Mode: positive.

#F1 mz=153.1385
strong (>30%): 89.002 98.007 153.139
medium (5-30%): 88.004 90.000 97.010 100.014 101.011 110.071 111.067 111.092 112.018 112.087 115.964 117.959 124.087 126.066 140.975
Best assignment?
Tentative composition C9H17N2+. This scan alone may not settle the call. Some main peaks are unassigned, so the spectrum may be mixed. Elutes at 6.7 min.

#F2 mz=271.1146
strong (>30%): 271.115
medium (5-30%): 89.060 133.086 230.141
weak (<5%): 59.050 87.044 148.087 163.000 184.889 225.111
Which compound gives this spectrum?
Reads as inorganic or metal-containing ion. This scan alone may not settle the call. (p = 0.78). Elutes at 6.8 min.

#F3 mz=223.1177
strong (>30%): 73.029 [C3H5O2+] 89.060 [C4H9O2+]
medium (5-30%): 117.091 [C6H13O2+] 133.086 164.082 195.123 [C8H19O5+]
weak (<5%): 73.065 [C4H9O+] 107.070 [C4H11O3+] 151.097 223.120 [precursor]
Identity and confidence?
Tentatively 2-[2-[2-(2-hydroxyethoxy)ethoxy]ethoxy]ethyl formate, O=COCCOCCOCCOCCO (C9H18O6, [M+H]+). Class: Carboxylic acids and derivatives. (p = 0.54). Elutes at 6.8 min.
Possible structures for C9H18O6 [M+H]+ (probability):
2-[2-[2-(2-hydroxyethoxy)ethoxy]ethoxy]ethyl formate, O=COCCOCCOCCOCCO: 54%
none of these: 46%

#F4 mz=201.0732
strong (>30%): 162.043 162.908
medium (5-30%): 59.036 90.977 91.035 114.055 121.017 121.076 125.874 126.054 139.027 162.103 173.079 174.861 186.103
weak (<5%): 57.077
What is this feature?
Low-mass fragments fit 121.076 C7H9N2+. No formula scored well. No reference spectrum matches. Elutes at 6.8 min.

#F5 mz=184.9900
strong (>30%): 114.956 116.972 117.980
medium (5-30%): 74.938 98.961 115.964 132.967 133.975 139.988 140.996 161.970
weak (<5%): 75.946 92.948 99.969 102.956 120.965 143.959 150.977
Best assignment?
Reads as inorganic or metal-containing ion. (p = 0.80). Elutes at 6.8 min.

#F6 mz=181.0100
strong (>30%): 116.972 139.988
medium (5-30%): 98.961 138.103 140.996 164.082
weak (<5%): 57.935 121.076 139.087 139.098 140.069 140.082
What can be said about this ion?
Reads as inorganic or metal-containing ion. This scan alone may not settle the call. (p = 0.78). Elutes at 6.8 min.

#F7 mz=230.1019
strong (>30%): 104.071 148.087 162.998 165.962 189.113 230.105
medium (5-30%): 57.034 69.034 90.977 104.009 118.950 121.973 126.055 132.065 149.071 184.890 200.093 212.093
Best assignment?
Tentative composition C10H16NO5+. The call may need more than this one scan. Elutes at 6.9 min.

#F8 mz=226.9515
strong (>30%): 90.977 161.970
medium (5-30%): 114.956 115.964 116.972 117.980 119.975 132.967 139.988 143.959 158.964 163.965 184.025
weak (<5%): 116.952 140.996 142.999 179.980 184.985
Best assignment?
Reads as inorganic or metal-containing ion. (p = 0.80). Elutes at 6.9 min.

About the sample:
MS platform: Q Exactive
Preparation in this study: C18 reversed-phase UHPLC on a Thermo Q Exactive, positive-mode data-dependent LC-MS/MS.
Material: standard mix
Method: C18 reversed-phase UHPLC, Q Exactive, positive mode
Run type: standard
Data set: EMP 500 Metabolomics
